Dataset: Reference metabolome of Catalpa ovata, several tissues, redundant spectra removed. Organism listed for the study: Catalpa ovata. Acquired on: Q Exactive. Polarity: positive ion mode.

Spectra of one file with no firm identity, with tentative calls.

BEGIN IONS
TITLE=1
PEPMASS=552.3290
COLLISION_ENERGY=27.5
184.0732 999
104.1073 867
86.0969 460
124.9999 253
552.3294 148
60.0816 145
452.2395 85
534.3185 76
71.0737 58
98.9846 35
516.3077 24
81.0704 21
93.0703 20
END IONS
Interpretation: Assigned ions: 184.0732 C5H15NO4P+, 104.1073 C5H14NO+. A weak lead: LPC 18:2;O2, C26H50NO9P, [M+H]+. Estimated probability 0.90.

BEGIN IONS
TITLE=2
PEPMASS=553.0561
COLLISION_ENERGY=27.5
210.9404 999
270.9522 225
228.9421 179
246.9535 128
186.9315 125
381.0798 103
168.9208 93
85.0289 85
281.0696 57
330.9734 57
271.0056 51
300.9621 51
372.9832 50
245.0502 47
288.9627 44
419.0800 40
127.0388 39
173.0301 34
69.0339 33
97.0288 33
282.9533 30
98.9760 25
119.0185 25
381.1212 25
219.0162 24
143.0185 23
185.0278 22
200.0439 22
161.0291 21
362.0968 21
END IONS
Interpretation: Likely inorganic or metal-containing ion. Estimated probability 0.80.

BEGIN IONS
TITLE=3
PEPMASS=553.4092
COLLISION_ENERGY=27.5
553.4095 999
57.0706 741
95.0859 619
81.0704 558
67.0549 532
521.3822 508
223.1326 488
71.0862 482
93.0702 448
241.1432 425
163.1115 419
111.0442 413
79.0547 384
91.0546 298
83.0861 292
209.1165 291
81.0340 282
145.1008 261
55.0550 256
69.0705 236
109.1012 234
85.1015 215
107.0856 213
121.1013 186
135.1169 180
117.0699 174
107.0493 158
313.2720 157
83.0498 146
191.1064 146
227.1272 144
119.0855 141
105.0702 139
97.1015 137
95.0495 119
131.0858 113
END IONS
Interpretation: Assigned ions: 95.0859 C7H11+, 81.0704 C6H9+, 67.0549 C5H7+, 57.0706 C4H9+. Tentative composition C32H57O7+. Estimated probability 0.63.

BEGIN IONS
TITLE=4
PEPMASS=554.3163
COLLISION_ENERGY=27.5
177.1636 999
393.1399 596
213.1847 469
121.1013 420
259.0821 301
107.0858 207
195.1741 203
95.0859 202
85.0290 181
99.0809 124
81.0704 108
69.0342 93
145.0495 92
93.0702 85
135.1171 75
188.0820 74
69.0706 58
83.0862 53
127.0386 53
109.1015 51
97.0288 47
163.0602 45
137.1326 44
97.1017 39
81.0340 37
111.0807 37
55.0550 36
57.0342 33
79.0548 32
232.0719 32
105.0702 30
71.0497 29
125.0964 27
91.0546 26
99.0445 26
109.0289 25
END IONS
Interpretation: Fragments: 213.1847 C13H25O2+, 177.1636 C13H21+, 121.1013 C9H13+. Tentatively CC1=C(CCC(C)OC2OC(CO)C(O)C(O)C2O)C(C)(C)CC(OC2OC(CO)C(O)C(O)C2O)C1 or a related isomer (C25H44O12, [M+NH4]+). Estimated probability 0.50.

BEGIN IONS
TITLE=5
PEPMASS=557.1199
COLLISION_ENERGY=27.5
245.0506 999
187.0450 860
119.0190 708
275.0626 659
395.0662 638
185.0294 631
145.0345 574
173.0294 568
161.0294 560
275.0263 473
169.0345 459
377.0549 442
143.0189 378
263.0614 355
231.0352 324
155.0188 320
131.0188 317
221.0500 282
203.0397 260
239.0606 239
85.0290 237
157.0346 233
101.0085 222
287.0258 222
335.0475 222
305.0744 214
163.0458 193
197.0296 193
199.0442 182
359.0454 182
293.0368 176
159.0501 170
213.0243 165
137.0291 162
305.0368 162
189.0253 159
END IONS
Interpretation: Low-mass fragments fit 85.0290 C4H5O2+. Formula: undetermined. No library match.

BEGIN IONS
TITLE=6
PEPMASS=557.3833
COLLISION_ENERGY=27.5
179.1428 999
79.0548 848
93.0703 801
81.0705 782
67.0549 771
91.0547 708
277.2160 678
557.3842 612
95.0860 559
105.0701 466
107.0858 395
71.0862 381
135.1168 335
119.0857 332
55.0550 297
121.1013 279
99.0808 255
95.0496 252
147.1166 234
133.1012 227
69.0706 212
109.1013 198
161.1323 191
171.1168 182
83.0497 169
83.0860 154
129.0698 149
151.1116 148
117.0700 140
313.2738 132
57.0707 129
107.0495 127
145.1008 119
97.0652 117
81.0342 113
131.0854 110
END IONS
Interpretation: Low-mass fragments fit 107.0858 C8H11+, 105.0701 C8H9+, 95.0860 C7H11+, 93.0703 C7H9+, 91.0547 C7H7+. Often a marker: 91.0547 (benzyl or tropylium); isomers are possible. Formula: undetermined. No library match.

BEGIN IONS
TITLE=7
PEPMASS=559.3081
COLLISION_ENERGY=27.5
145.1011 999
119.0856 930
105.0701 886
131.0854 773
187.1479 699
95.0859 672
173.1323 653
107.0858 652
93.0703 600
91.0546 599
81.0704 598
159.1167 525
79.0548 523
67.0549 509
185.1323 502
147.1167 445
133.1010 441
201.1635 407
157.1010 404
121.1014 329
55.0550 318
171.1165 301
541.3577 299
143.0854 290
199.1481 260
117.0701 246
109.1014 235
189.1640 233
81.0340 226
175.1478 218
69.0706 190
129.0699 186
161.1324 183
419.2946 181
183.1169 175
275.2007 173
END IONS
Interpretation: Tentative formulas, best first: C32H47O6S+ (91% of fragment height); C26H48NaO11+ (91% of fragment height). Under C32H47O6S+: peaks explained: 145.1011 C11H13+, 131.0854 C10H11+, 119.0856 C9H11+, 105.0701 C8H9+. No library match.

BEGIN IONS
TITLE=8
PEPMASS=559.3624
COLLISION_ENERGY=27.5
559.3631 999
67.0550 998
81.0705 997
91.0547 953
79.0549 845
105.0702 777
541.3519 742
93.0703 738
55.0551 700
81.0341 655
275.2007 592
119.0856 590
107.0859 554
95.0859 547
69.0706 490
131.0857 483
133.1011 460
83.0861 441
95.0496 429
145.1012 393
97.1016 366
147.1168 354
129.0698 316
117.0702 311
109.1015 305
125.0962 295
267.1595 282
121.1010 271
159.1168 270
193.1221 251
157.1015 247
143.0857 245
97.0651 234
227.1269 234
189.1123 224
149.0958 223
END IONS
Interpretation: Losses from the precursor: H2O to 541.3519. Peaks explained: 91.0547 C7H7+, 81.0705 C6H9+, 67.0550 C5H7+. Tentative composition C33H51O7+. Estimated probability 0.81.

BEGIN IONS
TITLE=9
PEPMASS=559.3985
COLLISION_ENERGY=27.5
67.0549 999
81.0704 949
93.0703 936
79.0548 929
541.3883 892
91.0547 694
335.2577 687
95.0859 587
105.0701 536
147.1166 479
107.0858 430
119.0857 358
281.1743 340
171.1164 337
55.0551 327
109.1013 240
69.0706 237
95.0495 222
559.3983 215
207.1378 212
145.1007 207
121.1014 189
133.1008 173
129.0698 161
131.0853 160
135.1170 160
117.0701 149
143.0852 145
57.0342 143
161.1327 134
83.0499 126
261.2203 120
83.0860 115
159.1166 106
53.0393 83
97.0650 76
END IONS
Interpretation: Losses from the precursor: H2O to 541.3883. Main product ions: 541.3883 C34H53O5+, 93.0703 C7H9+, 91.0547 C7H7+, 81.0704 C6H9+, 79.0548 C6H7+, 67.0549 C5H7+. Tentative composition C34H55O6+. Estimated probability 0.81.

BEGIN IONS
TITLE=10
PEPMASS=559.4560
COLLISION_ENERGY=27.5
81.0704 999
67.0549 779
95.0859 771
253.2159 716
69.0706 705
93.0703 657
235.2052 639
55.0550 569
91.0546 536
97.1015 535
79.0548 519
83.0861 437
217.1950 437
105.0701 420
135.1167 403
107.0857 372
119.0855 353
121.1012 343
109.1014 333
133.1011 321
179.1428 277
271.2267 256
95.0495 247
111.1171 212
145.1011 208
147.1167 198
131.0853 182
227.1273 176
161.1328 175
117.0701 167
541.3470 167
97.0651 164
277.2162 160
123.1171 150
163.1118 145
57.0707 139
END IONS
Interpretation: Low-mass fragments fit 97.1015 C7H13+, 95.0859 C7H11+, 93.0703 C7H9+, 91.0546 C7H7+, 81.0704 C6H9+. Often a marker: 91.0546 (benzyl or tropylium); isomers are possible. Formula: undetermined. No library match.

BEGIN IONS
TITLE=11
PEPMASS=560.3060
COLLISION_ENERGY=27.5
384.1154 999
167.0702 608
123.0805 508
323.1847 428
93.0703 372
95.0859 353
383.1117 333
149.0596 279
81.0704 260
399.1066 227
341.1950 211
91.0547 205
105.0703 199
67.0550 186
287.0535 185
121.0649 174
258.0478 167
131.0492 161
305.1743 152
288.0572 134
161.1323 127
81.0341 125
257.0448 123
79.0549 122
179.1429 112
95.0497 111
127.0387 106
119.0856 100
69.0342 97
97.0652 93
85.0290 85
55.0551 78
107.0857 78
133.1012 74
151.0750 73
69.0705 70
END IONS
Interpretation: Peaks explained: 323.1847 C18H27O5+, 167.0702 C9H11O3+, 123.0805 C8H11O+. Tentative composition C27H46NO11+. Estimated probability 0.61.

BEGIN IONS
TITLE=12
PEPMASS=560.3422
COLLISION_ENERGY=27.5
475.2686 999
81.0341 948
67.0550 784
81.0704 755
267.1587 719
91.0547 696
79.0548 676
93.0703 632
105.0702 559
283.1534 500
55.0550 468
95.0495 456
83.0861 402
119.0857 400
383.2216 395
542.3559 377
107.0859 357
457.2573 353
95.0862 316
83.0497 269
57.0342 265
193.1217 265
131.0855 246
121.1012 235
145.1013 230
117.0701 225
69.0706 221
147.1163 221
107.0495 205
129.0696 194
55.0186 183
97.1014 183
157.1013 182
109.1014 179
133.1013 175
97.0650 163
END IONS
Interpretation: Assigned ions: 475.2686 C27H39O7+, 81.0341 C5H5O+, 67.0550 C5H7+. Ion C28H50NO10+, likely [M+NH4]+ of C28H46O10; structure open. Estimated probability 0.87.

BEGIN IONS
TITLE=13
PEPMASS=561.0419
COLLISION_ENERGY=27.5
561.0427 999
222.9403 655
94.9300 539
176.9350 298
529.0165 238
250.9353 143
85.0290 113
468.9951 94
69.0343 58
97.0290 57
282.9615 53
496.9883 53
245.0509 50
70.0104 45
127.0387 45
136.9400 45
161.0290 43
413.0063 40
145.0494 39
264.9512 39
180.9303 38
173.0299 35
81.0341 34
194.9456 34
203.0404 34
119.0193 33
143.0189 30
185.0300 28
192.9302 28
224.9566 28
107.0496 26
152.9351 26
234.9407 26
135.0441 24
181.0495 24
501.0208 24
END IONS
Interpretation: Likely inorganic or metal-containing ion. Estimated probability 0.80.

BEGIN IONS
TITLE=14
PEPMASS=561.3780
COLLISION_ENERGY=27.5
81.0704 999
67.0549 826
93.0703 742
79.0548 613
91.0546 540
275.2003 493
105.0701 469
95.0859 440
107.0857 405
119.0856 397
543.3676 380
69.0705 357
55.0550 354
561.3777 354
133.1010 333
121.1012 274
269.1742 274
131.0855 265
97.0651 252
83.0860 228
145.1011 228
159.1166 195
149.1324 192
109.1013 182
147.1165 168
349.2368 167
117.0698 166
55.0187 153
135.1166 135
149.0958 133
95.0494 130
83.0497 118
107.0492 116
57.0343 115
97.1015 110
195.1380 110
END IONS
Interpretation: Losses from the precursor: H2O to 543.3676. Ion C33H53O7+, likely [M+H]+ of C33H52O7; structure open. Estimated probability 0.71.

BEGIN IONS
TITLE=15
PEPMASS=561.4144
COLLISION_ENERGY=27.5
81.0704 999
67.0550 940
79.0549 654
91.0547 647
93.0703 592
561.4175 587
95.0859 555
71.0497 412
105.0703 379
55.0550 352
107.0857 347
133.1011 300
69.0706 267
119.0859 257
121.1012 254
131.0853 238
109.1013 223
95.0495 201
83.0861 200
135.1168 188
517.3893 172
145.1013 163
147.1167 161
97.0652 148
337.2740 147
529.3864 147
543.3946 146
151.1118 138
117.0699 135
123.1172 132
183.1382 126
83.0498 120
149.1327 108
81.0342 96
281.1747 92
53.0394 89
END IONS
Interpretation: Peaks explained: 81.0704 C6H9+, 67.0550 C5H7+. Tentative composition C34H57O6+. Estimated probability 0.59.

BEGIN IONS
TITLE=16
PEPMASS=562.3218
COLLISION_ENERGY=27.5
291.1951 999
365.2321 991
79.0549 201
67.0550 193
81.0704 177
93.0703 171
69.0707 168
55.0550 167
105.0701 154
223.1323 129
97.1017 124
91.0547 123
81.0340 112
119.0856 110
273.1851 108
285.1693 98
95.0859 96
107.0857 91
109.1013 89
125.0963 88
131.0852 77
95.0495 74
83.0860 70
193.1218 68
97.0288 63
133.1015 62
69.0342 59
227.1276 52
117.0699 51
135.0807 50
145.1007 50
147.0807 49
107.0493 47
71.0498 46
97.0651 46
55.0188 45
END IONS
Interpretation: Main product ions: 365.2321 C21H33O5+, 291.1951 C18H27O3+, 79.0549 C6H7+, 67.0550 C5H7+. Ion C27H48NO11+, likely [M+NH4]+ of C27H44O11; structure open. Estimated probability 0.87.
